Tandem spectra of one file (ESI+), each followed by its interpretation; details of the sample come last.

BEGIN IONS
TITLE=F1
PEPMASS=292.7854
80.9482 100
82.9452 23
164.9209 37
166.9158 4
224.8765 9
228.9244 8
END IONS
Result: Reads as inorganic or metal-containing ion. Eluted at 0.7 min.

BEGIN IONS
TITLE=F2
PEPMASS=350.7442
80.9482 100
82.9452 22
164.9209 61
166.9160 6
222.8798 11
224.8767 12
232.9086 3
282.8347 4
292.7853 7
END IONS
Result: Reads as inorganic or metal-containing ion. Eluted at 0.7 min.

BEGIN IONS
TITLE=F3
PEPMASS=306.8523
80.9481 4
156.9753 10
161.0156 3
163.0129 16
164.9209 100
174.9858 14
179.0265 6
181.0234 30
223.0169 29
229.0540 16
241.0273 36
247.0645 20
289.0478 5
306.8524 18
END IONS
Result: Reads as inorganic or metal-containing ion. This scan alone may not settle the call. Eluted at 0.7 min.

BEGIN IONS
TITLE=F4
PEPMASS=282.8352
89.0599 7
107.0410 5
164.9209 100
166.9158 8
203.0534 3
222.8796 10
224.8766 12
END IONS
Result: Reads as inorganic or metal-containing ion. Eluted at 0.7 min.

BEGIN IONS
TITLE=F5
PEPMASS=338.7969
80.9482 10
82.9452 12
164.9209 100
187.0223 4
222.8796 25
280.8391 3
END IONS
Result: Reads as inorganic or metal-containing ion. Eluted at 0.7 min.

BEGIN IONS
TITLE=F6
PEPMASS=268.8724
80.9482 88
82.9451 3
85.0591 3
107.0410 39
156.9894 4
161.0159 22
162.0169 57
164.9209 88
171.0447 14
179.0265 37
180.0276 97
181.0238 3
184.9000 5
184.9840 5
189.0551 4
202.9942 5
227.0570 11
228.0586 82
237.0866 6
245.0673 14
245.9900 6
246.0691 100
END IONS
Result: Reads as inorganic or metal-containing ion. This scan alone may not settle the call. Eluted at 0.7 min.

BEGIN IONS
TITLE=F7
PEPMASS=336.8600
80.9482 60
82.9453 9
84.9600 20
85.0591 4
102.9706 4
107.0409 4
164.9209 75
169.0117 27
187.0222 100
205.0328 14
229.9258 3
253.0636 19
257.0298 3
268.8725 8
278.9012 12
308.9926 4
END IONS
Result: Reads as inorganic or metal-containing ion. This scan alone may not settle the call. Eluted at 0.7 min.

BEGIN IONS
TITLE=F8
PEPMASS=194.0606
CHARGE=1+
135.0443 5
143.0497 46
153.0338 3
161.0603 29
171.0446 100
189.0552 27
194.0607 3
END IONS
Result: Likely calcium adduct ion: CaC7H12N3O+. Eluted at 0.7 min.

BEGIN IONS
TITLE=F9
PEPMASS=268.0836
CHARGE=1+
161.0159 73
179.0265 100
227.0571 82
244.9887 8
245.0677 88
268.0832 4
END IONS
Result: Likely calcium adduct ion: CaC9H19NO4Na+. Eluted at 0.8 min.

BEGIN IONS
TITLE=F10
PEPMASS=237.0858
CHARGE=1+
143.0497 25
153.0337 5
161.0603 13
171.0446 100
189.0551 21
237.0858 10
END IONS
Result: Likely calcium adduct ion: CaC11H19NS+. Eluted at 0.8 min.

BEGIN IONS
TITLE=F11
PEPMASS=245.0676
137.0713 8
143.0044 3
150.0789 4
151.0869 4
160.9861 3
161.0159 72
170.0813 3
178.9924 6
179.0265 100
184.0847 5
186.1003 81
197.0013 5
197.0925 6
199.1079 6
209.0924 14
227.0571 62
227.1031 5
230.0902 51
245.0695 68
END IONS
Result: Neutral losses: H2O to 227.0571. Fragments with one fitting formula: 137.0713 C7H9N2O+. Formula: undetermined. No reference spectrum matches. Eluted at 0.8 min.

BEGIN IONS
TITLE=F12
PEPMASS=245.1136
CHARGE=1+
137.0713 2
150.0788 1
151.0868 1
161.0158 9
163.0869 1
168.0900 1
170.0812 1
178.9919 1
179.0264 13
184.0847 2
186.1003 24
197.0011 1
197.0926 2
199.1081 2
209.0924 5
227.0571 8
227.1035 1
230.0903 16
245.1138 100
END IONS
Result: Tentatively Palythine, COC1=C(N)CC(O)(CO)CC1=NCC(=O)O (C10H16N2O5, [M+H]+). Class: Carboxylic acids and derivatives. Eluted at 0.8 min.
Assigned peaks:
- 245.1138 C10H17N2O5+ precursor
- 230.0903 C9H14N2O5+•
- 227.1035 C10H15N2O4+
- 209.0924 C10H13N2O3+
- 199.1081 C9H15N2O3+
- 197.0926 C9H13N2O3+
- 151.0868 C8H11N2O+
- 137.0713 C7H9N2O+
Candidates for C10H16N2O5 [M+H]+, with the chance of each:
- 0.56 Palythine, COC1=C(N)CC(O)(CO)CC1=NCC(=O)O
- 0.44 none of these

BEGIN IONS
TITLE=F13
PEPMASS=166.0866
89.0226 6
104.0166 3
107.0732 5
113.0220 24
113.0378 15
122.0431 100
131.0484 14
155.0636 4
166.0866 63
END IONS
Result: The ion is C9H12NO2+. This scan alone may not settle the call. Some main peaks are unassigned, so the spectrum may be mixed. Eluted at 0.8 min.

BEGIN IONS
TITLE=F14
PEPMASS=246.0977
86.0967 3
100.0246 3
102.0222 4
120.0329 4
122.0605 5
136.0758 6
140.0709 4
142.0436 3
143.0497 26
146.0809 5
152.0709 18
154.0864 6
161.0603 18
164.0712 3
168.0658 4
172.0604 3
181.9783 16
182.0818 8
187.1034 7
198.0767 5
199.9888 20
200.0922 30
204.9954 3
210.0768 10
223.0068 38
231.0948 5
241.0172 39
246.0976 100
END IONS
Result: Likely formula C10H15NO6 ([M+H]+, ion C10H16NO6+). Eluted at 0.9 min.

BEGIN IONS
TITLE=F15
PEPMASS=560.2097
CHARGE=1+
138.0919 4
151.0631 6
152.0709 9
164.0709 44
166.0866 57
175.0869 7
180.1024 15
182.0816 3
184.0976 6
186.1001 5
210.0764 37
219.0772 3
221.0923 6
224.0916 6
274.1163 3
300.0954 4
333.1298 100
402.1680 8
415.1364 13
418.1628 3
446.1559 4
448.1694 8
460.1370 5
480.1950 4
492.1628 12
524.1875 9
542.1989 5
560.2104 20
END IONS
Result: Fragments with one fitting formula: 166.0866 C9H12NO2+, 152.0709 C8H10NO2+. Tentative formulas, best first: C23H34N3O13+, score 0.33. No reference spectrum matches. Eluted at 0.9 min.

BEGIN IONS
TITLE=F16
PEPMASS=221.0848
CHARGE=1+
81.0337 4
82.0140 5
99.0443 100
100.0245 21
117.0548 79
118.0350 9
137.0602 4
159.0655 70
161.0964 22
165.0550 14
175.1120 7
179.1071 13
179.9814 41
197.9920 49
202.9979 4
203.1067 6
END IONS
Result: Best ion formula, uncertain: C9H17O4S+. This scan alone may not settle the call. Eluted at 0.9 min.
Assigned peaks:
- 159.0655 C7H11O4+
- 117.0548 C5H9O3+
- 99.0443 C5H7O2+
- 81.0337 C5H5O+

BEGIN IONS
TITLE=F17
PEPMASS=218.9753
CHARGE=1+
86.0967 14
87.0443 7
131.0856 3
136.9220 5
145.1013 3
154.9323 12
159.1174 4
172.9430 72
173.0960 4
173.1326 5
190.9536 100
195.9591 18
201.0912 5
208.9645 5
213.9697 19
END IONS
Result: Reads as inorganic or metal-containing ion. Eluted at 0.9 min.

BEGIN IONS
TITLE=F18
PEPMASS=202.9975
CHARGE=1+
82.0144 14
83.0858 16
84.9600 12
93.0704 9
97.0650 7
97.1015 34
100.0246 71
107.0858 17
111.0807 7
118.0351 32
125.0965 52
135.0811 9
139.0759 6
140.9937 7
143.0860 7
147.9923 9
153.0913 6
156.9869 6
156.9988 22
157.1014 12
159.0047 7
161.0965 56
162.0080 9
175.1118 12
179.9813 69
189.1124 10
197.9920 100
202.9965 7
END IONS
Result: Formula: undetermined. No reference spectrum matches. Eluted at 0.9 min.

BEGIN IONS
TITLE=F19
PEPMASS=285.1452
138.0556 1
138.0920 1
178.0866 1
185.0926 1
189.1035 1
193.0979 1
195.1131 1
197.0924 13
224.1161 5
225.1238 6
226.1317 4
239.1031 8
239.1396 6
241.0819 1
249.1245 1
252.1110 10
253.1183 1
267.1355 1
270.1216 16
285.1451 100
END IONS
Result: Likely Palythene, CC=CNC1=C(OC)C(=NCC(=O)O)CC(O)(CO)C1 (C13H20N2O5, [M+H]+). Class: Carboxylic acids and derivatives. Eluted at 0.9 min.
Assigned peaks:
- 285.1451 C13H21N2O5+ precursor
- 270.1216 C12H18N2O5+•
- 267.1355 C13H19N2O4+
- 253.1183 C12H17N2O4+
- 252.1110 C12H16N2O4+•
- 249.1245 C13H17N2O3+
- 241.0819 C10H13N2O5+
- 239.1396 C12H19N2O3+
- 239.1031 C11H15N2O4+
- 226.1317 C11H18N2O3+•
- 225.1238 C11H17N2O3+ from *N=C1CC(O)(CO)CC(NC=CC)=C1OC
- 224.1161 C11H16N2O3+•
- 197.0924 C9H13N2O3+
- 195.1131 C10H15N2O2+
- 185.0926 C8H13N2O3+
- 138.0920 C8H12NO+
- 138.0556 C7H8NO2+
Candidates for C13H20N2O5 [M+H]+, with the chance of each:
- 0.76 Palythene, CC=CNC1=C(OC)C(=NCC(=O)O)CC(O)(CO)C1
- 0.24 none of these

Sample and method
Source given for the study: environmental samples
Acquired on: Q Exactive
Study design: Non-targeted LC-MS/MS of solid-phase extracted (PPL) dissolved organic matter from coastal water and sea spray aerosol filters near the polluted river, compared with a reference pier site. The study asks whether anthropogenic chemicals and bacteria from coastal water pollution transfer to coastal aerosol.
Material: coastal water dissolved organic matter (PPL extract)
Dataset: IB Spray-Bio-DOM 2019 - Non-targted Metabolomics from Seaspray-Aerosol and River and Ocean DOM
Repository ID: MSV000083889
